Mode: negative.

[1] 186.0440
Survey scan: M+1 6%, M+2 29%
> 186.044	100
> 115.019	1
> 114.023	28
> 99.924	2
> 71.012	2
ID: Formula candidates: C7H9ClN3O- (79% of fragment height). RT = 249 s Energy setting: 30.

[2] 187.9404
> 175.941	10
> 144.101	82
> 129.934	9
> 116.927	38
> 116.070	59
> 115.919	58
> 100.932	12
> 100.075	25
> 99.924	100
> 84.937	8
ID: Likely inorganic or metal-containing ion. (p = 0.80) The spectrum may be mixed. RT = 210 s Energy setting: 30.

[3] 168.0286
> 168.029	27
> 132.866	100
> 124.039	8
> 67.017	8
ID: Ion formula C7H6NO4-; adduct and structure open. Some main peaks are unassigned, so the spectrum may be mixed. RT = 239 s Energy setting: 30.

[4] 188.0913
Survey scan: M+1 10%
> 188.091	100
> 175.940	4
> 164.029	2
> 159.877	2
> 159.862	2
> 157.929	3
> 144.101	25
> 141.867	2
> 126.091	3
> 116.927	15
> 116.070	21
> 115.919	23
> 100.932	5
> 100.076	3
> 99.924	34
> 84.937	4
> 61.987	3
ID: C8H14NO4-; most likely C8H15NO4 as [M-H]-. No structure assigned. RT = 211 s Energy setting: 30.

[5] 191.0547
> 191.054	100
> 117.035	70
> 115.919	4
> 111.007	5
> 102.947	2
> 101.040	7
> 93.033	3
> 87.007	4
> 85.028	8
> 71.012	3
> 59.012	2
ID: Ion formula C7H11O6-; adduct and structure open. This scan alone may not settle the call. The spectrum may be mixed. RT = 178 s Energy setting: 30.

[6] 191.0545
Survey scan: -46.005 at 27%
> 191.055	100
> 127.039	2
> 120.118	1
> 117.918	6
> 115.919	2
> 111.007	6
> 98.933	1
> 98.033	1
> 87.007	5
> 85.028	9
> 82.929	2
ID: Ion formula C7H11O6-; adduct and structure open. This scan alone may not settle the call. (p = 0.97). RT = 245 s Energy setting: 30.
Assigned peaks: 85.028 C4H5O2-; 87.007 C3H3O3-; 111.007 C5H3O3- (C2H8O3 lost); 127.039 C6H7O3- (CH2O2 + H2O lost); 191.055 C7H11O6- (precursor)

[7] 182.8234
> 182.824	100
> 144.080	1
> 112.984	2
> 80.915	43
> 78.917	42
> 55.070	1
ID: Likely inorganic or metal-containing ion. (p = 0.80). RT = 273 s Energy setting: 30.

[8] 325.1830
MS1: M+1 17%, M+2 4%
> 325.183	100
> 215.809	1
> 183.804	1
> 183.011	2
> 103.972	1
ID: C18H29O3S-; most likely C18H30O3S as [M-H]-. No structure assigned. Likely class: Benzene and substituted derivatives. This scan alone may not settle the call. (p = 0.93). RT = 180 s Energy setting: 30.
Assigned peaks: 183.011 C8H7O3S-; 325.183 C18H29O3S- (precursor)
Possible structures for C18H30O3S [M-H]- (probability): 4-dodecan-2-ylbenzenesulfonic acid, CCCCCCCCCCC(C)c1ccc(S(=O)(=O)O)cc1, p=0.16; 4-dodecan-3-ylbenzenesulfonic acid, CCCCCCCCCC(CC)c1ccc(S(=O)(=O)O)cc1, p=0.11; 4-dodecan-4-ylbenzenesulfonic acid, CCCCCCCCC(CCC)c1ccc(S(=O)(=O)O)cc1, p=0.05; 4-dodecan-5-ylbenzenesulfonic acid, CCCCCCCC(CCCC)c1ccc(S(=O)(=O)O)cc1, p=0.03; not listed, p=0.65

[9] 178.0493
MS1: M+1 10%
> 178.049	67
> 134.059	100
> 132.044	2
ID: [M-H]- of C9H9NO3; best candidate, uncertain: Hippuric acid, O=C(O)CNC(=O)c1ccccc1. (p = 0.69). RT = 187 s Energy setting: 30.
Assigned peaks: 134.059 C8H8NO- (CO2 lost); 178.049 C9H8NO3- (precursor)
Possible structures for C9H9NO3 [M-H]- (probability): Hippuric acid, O=C(O)CNC(=O)c1ccccc1, p=0.69; not listed, p=0.31

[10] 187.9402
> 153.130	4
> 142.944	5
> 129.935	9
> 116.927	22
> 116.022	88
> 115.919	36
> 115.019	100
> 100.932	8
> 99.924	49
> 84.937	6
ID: Likely inorganic or metal-containing ion. (p = 0.80) The spectrum may be mixed. RT = 250 s Energy setting: 30.

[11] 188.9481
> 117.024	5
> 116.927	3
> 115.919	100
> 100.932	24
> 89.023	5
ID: Likely inorganic or metal-containing ion. (p = 0.80). RT = 243 s Energy setting: 30.

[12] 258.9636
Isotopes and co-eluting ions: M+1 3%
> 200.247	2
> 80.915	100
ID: Likely inorganic or metal-containing ion. (p = 0.65). RT = 274 s Energy setting: 30.

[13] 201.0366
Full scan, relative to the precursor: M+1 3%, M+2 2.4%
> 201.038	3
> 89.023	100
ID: Ion formula probably C6H10NaO6-. This ion alone may not settle the call. (p = 0.60). RT = 233 s Energy setting: 30.
Assigned peaks: 89.023 C3H5O3-; 201.038 C6H10NaO6- (precursor)

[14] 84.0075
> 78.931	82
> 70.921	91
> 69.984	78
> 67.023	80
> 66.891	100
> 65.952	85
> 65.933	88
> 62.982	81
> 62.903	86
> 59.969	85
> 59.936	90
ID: Likely inorganic or metal-containing ion. (p = 0.65). RT = 253 s Energy setting: 30.

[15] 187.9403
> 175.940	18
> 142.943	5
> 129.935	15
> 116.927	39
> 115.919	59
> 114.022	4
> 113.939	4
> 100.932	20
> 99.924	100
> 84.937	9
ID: Likely inorganic or metal-containing ion. (p = 0.80). RT = 180 s Energy setting: 30.

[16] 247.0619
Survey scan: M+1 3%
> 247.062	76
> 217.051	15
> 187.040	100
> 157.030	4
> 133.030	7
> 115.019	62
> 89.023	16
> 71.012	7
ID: Neutral losses: CH2O to 217.051, C2H4O2 to 187.040, C5H8O4 to 115.019. Fragments with one fitting formula: 89.023 C3H5O3-, 71.012 C3H3O2-. Commonly read as 89.023 (lactate), though other structures fit. RT = 261 s Energy setting: 30.

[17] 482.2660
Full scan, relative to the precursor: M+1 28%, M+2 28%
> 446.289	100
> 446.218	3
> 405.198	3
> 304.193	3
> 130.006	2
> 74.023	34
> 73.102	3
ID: Ion formula probably C26H41ClNO5-. This scan alone may not settle the call. (p = 0.79). RT = 230 s Energy setting: 30.
Assigned peaks: 74.023 C2H4NO2-; 446.289 C26H40NO5- (HCl lost)
Possible structures for C26H41NO5 [M+Cl]- (probability): 7-oxo-glycolithocholate, CC(CCC(=O)NCC(=O)O)C1CCC2C3C(=O)CC4CC(O)CCC4(C)C3CCC12C, p=0.19; not listed, p=0.81

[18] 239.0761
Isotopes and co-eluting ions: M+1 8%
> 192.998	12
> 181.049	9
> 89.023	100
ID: Ion formula probably C8H15O8-. This scan alone may not settle the call. (p = 0.80). RT = 261 s Energy setting: 30.
Assigned peaks: 89.023 C3H5O3-

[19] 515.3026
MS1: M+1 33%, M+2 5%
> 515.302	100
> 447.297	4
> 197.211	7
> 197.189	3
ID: Ion formula C27H47O7S-; adduct and structure open. This scan alone may not settle the call. RT = 215 s Energy setting: 30.

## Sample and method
Organism: Homo sapiens
MS platform: Thermo Q Exactive Plus Orbitrap
Preparation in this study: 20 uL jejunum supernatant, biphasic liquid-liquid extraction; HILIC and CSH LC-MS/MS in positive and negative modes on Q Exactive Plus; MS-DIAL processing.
Method: HILIC, negative mode
Material: jejunum lumen supernatant
Time: time point 17
Run details: factor: Time point 17
Data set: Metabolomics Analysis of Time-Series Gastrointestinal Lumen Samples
